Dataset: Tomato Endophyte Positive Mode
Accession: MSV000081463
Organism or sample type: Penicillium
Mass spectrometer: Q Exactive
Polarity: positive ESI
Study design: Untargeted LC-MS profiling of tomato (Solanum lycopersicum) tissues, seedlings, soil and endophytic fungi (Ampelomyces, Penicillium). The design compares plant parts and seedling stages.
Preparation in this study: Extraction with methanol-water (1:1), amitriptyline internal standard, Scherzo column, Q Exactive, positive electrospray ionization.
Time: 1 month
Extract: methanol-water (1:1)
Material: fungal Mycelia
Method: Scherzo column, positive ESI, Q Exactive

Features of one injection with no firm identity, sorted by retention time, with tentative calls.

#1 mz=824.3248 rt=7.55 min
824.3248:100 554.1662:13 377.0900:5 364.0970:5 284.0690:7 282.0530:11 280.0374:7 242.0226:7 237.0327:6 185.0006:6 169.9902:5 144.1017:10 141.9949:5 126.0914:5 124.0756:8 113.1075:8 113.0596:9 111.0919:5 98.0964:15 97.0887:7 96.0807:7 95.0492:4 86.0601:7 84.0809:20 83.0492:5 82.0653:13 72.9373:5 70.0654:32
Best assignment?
Fragments with one fitting formula: 144.1017 C7H14NO2+, 126.0914 C7H12NO+, 124.0756 C7H10NO+, 113.1075 C6H13N2+, 113.0596 C6H9O2+, 111.0919 C6H11N2+, 98.0964 C6H12N+, 96.0807 C6H10N+, 95.0492 C6H7O+, 86.0601 C4H8NO+, 84.0809 C5H10N+, 83.0492 C5H7O+, 82.0653 C5H8N+, 70.0654 C4H8N+. Possible markers: 84.0809 (lysine or pipecolate immonium), 70.0654 (proline immonium). Formula: undetermined. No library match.

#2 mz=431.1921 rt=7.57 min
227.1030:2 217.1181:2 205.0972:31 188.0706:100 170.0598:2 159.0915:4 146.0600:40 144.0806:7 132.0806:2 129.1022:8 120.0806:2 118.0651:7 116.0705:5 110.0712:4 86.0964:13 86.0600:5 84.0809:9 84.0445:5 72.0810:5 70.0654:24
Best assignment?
Candidate ion formulas, none certain: C21H27N4O6+, score 0.52. If right, neutral C21H26N4O6, [M+H]+. If C21H27N4O6+: assigned ions: 205.0972 C11H13N2O2+, 188.0706 C11H10NO2+, 146.0600 C9H8NO+, 144.0806 C10H10N+, 129.1022 C6H13N2O+, 118.0651 C8H8N+, 116.0705 C5H10NO2+, 86.0964 C5H12N+, 86.0600 C4H8NO+, 84.0809 C5H10N+, 84.0445 C4H6NO+, 72.0810 C4H10N+, 70.0654 C4H8N+. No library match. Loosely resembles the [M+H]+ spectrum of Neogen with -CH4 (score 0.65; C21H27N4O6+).

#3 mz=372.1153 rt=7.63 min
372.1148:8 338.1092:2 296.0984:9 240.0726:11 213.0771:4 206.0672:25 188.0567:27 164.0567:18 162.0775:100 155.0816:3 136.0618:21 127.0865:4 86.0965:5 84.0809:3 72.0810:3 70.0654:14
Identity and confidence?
Neutral losses: C5H8O4 to 240.0726. Candidate ion formulas, none certain: C13H18N5O8+, score 0.68. If right, neutral C13H17N5O8, [M+H]+. If C13H18N5O8+: main product ions: 296.0984 C11H14N5O5+, 240.0726 C8H10N5O4+, 213.0771 C11H9N4O+, 206.0672 C8H8N5O2+, 188.0567 C8H6N5O+, 164.0567 C6H6N5O+, 162.0775 C7H8N5+, 136.0618 C5H6N5+, 86.0965 C5H12N+, 70.0654 C4H8N+. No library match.

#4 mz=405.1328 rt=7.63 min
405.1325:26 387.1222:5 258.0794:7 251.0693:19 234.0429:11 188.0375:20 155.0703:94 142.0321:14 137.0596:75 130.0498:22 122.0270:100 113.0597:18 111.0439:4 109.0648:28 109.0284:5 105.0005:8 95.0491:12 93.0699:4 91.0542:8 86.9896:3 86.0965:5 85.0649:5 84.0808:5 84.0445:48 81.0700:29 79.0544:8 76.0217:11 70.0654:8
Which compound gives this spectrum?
Ion formula probably C16H25N2O8S+. Class: Carboxylic acids and derivatives. Confidence 0.83.
Peak formulas, by exact mass: 70.0654: C4H8N+; 76.0217: C2H6NS+; 79.0544: C6H7+; 81.0700: C6H9+; 84.0445: C4H6NO+; 84.0808: C5H10N+; 85.0649: C5H9O+; 86.0965: C5H12N+; 91.0542: C7H7+; 95.0491: C6H7O+; 105.0005: C3H5O2S+; 109.0284: C6H5O2+; 109.0648: C7H9O+; 111.0439: C6H7O2+; 113.0597: C6H9O2+; 122.0270: C3H8NO2S+; 130.0498: C5H8NO3+; 137.0596: C8H9O2+; 142.0321: C6H8NOS+; 155.0703: C8H11O3+; 188.0375: C7H10NO3S+; 234.0429: C8H12NO5S+; 251.0693: C8H15N2O5S+; 258.0794: C11H16NO4S+; 387.1222: C16H23N2O7S+ loss of H2O; 405.1325: precursor

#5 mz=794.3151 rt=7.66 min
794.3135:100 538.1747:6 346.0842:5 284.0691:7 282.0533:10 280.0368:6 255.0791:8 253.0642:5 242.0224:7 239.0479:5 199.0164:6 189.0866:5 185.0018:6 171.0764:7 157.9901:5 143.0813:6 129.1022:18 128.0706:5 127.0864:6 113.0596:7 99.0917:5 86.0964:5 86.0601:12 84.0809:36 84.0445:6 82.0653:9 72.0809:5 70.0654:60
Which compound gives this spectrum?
Fragments with one fitting formula: 171.0764 C7H11N2O3+, 143.0813 C6H11N2O2+, 129.1022 C6H13N2O+, 128.0706 C6H10NO2+, 127.0864 C6H11N2O+, 113.0596 C6H9O2+, 99.0917 C5H11N2+, 86.0964 C5H12N+, 86.0601 C4H8NO+, 84.0809 C5H10N+, 84.0445 C4H6NO+, 82.0653 C5H8N+, 72.0809 C4H10N+, 70.0654 C4H8N+. Possible markers: 84.0809 (lysine or pipecolate immonium), 70.0654 (proline immonium). Formula: undetermined. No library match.

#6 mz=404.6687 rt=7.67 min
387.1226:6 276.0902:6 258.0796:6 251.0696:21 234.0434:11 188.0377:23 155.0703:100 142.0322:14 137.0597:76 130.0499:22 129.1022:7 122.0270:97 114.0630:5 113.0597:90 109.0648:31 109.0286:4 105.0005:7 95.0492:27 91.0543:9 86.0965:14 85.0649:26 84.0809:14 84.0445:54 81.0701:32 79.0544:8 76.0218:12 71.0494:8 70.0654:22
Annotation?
Fragments with one fitting formula: 155.0703 C8H11O3+, 130.0499 C5H8NO3+, 129.1022 C6H13N2O+, 113.0597 C6H9O2+, 109.0648 C7H9O+, 95.0492 C6H7O+, 91.0543 C7H7+, 86.0965 C5H12N+, 85.0649 C5H9O+, 84.0809 C5H10N+, 84.0445 C4H6NO+, 81.0701 C6H9+, 79.0544 C6H7+, 71.0494 C4H7O+, 70.0654 C4H8N+. Possible markers: 84.0445 (glutamate or glutamine fragment), 70.0654 (proline immonium). Formula: undetermined. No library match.

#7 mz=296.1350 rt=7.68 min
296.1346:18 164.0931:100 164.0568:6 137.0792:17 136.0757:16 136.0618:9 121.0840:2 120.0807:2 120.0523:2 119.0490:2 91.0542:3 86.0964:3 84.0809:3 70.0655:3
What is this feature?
Tentatively N6,N6-Dimethyladenosine, CN(C)c1ncnc2c1ncn2C1OC(CO)C(O)C1O or a related isomer (C12H17N5O4, [M+H]+). Class: Purine nucleosides. Confidence 0.62.
Candidates for C12H17N5O4 [M+H]+, with the chance of each: n6-ethyladenosine, CCNc1ncnc2c1ncn2C1OC(CO)C(O)C1O (0.30); N6,N6-Dimethyladenosine, CN(C)c1ncnc2c1ncn2C1OC(CO)C(O)C1O (0.07); none of these (0.63)
Peak formulas, by exact mass: 136.0618: C5H6N5+; 136.0757: C8H10NO+; 164.0568: C6H6N5O+; 164.0931: C7H10N5+; 296.1346: precursor

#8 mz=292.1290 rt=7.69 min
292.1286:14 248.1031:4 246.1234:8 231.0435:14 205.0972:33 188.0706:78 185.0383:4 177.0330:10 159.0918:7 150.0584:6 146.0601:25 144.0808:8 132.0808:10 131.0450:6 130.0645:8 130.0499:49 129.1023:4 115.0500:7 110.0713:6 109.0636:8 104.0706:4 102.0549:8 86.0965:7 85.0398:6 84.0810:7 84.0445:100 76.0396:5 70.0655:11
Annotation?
Tentatively NC(CO)C(=O)NC(Cc1c[nH]c2ccccc12)C(=O)O or a related isomer (C14H17N3O4, [M+H]+). Class: Carboxylic acids and derivatives. Confidence 0.69.
Candidates for C14H17N3O4 [M+H]+, with the chance of each: NC(CO)C(=O)NC(Cc1c[nH]c2ccccc12)C(=O)O (0.69); none of these (0.31)
Peak formulas, by exact mass: 70.0655: C4H8N+; 76.0396: C2H6NO2+; 84.0445: C4H6NO+; 84.0810: C5H10N+; 85.0398: C3H5N2O+; 86.0965: C5H12N+; 102.0549: C4H8NO2+; 104.0706: C4H10NO2+; 110.0713: C5H8N3+; 115.0500: C4H7N2O2+; 130.0499: C5H8NO3+; 130.0645: C9H8N+; 131.0450: C4H7N2O3+; 132.0808: C9H10N+; 144.0808: C10H10N+; 146.0601: C9H8NO+; 159.0918: C10H11N2+; 188.0706: C11H10NO2+; 205.0972: C11H13N2O2+ loss of C3H5NO2; 246.1234: C13H16N3O2+ loss of CH2O2; 292.1286: precursor

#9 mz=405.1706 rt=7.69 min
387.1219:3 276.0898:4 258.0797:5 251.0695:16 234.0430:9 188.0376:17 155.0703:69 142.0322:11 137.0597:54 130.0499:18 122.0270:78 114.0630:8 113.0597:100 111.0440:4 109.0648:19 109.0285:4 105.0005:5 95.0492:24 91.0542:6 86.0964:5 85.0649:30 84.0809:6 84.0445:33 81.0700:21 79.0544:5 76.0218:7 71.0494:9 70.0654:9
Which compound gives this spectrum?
Fragments with one fitting formula: 155.0703 C8H11O3+, 130.0499 C5H8NO3+, 113.0597 C6H9O2+, 109.0648 C7H9O+, 95.0492 C6H7O+, 91.0542 C7H7+, 85.0649 C5H9O+, 84.0809 C5H10N+, 84.0445 C4H6NO+, 81.0700 C6H9+, 71.0494 C4H7O+, 70.0654 C4H8N+. Possible markers: 84.0445 (glutamate or glutamine fragment). Formula: undetermined. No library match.

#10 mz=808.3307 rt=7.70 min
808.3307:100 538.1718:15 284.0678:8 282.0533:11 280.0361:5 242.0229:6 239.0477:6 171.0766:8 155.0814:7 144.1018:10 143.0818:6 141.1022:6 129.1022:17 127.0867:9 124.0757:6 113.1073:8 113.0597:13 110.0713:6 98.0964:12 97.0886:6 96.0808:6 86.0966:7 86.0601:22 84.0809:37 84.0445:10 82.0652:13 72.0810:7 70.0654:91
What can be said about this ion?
Fragments with one fitting formula: 171.0766 C7H11N2O3+, 155.0814 C7H11N2O2+, 144.1018 C7H14NO2+, 143.0818 C6H11N2O2+, 141.1022 C7H13N2O+, 129.1022 C6H13N2O+, 127.0867 C6H11N2O+, 124.0757 C7H10NO+, 113.1073 C6H13N2+, 113.0597 C6H9O2+, 110.0713 C5H8N3+, 98.0964 C6H12N+, 96.0808 C6H10N+, 86.0966 C5H12N+, 86.0601 C4H8NO+, 84.0809 C5H10N+, 84.0445 C4H6NO+, 82.0652 C5H8N+, 72.0810 C4H10N+, 70.0654 C4H8N+. Possible markers: 84.0809 (lysine or pipecolate immonium), 70.0654 (proline immonium). Formula: undetermined. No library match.

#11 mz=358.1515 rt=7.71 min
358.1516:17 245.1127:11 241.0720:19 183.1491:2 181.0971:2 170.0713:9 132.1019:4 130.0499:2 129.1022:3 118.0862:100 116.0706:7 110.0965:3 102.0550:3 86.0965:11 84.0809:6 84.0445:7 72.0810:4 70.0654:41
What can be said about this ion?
Fragments with one fitting formula: 170.0713 C10H8N3+, 118.0862 C5H12NO2+, 116.0706 C5H10NO2+, 86.0965 C5H12N+, 84.0809 C5H10N+, 84.0445 C4H6NO+, 70.0654 C4H8N+. Possible markers: 70.0654 (proline immonium). Candidate ion formulas, none certain: C17H20N5O4+, score 0.28. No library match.

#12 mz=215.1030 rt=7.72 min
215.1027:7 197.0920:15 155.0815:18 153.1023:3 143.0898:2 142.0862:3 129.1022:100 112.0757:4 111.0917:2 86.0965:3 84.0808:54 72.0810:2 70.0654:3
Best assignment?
[M+H]+ of C9H14N2O4; best candidate, uncertain: 3-oxo-3-[(2-oxoazepan-3-yl)amino]propanoic acid, O=C(O)CC(=O)NC1CCCCNC1=O. Class: Carboxylic acids and derivatives. Confidence 0.63.
Candidates for C9H14N2O4 [M+H]+, with the chance of each: 3-oxo-3-[(2-oxoazepan-3-yl)amino]propanoic acid, O=C(O)CC(=O)NC1CCCCNC1=O (0.63); none of these (0.37)
Peak formulas, by exact mass: 84.0808: C5H10N+; 129.1022: C6H13N2O+ loss of C3H2O3; 155.0815: C7H11N2O2+ loss of C2H4O2; 197.0920: C9H13N2O3+ loss of H2O; 215.1027: precursor

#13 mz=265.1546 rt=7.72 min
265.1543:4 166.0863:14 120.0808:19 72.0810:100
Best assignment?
[M+H]+ of C14H20N2O3; probably Valylphenylalanine, CC(C)C(N)C(=O)NC(Cc1ccccc1)C(=O)O or a near isomer. Class: Carboxylic acids and derivatives. Confidence 0.77.
Candidates for C14H20N2O3 [M+H]+, with the chance of each: Valylphenylalanine, CC(C)C(N)C(=O)NC(Cc1ccccc1)C(=O)O (0.77); none of these (0.23)
Peak formulas, by exact mass: 72.0810: C4H10N+; 120.0808: C8H10N+; 166.0863: C9H12NO2+ loss of C5H9NO; 265.1543: precursor

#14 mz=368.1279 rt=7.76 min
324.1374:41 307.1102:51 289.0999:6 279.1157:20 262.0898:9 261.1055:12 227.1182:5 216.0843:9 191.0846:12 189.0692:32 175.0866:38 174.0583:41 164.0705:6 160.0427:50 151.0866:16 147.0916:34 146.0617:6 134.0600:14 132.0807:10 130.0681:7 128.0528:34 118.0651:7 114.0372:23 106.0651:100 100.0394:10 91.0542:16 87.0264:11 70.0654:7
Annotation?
Tentatively CC1(C)SC(C(NC(=O)C(N)c2ccccc2)C(=O)O)NC1C(=O)O or a related isomer (C16H21N3O5S, [M+H]+). Class: Carboxylic acids and derivatives. Confidence 0.60.
Candidates for C16H21N3O5S [M+H]+, with the chance of each: CC1(C)SC(C(NC(=O)C(N)c2ccccc2)C(=O)O)NC1C(=O)O (0.60); none of these (0.40)
Peak formulas, by exact mass: 70.0654: C4H8N+; 87.0264: C4H7S+; 91.0542: C7H7+; 100.0394: C4H6NO2+; 106.0651: C7H8N+; 114.0372: C5H8NS+; 118.0651: C8H8N+; 128.0528: C6H10NS+; 130.0681: C6H12NS+; 132.0807: C9H10N+; 134.0600: C8H8NO+; 147.0916: C9H11N2+; 151.0866: C8H11N2O+; 160.0427: C6H10NO2S+; 164.0705: C9H10NO2+; 174.0583: C7H12NO2S+; 175.0866: C10H11N2O+; 216.0843: C13H14NS+; 227.1182: C14H15N2O+; 261.1055: C14H17N2OS+; 262.0898: C14H16NO2S+; 279.1157: C14H19N2O2S+ loss of C2H3NO3; 289.0999: C15H17N2O2S+ loss of CH5NO3; 307.1102: C15H19N2O3S+ loss of CH3NO2; 324.1374: C15H22N3O3S+ loss of CO2

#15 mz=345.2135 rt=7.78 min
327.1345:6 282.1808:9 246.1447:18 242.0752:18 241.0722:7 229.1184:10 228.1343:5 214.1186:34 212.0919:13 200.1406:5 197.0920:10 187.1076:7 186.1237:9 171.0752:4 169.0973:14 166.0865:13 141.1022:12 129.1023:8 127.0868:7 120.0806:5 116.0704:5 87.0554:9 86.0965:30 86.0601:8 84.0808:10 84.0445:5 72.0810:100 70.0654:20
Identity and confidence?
Likely formula C15H28N4O5 ([M+H]+, ion C15H29N4O5+). Confidence 0.93.
Candidates for C15H28N4O5 [M+H]+, with the chance of each: Val-Asn-Ile, CCC(C)C(NC(=O)C(CC(N)=O)NC(=O)C(N)C(C)C)C(=O)O (0.15); none of these (0.85)
Peak formulas, by exact mass: 70.0654: C4H8N+; 72.0810: C4H10N+; 84.0445: C4H6NO+; 84.0808: C5H10N+; 86.0601: C4H8NO+; 86.0965: C5H12N+; 87.0554: C3H7N2O+; 116.0704: C5H10NO2+; 120.0806: C8H10N+; 127.0868: C6H11N2O+; 129.1023: C6H13N2O+; 141.1022: C7H13N2O+; 166.0865: C9H12NO2+; 169.0973: C8H13N2O2+; 186.1237: C8H16N3O2+; 187.1076: C8H15N2O3+; 197.0920: C9H13N2O3+; 212.0919: C10H14NO4+; 214.1186: C9H16N3O3+; 228.1343: C10H18N3O3+; 229.1184: C10H17N2O4+; 246.1447: C10H20N3O4+ loss of C5H9NO; 282.1808: C14H24N3O3+ loss of CH5NO2
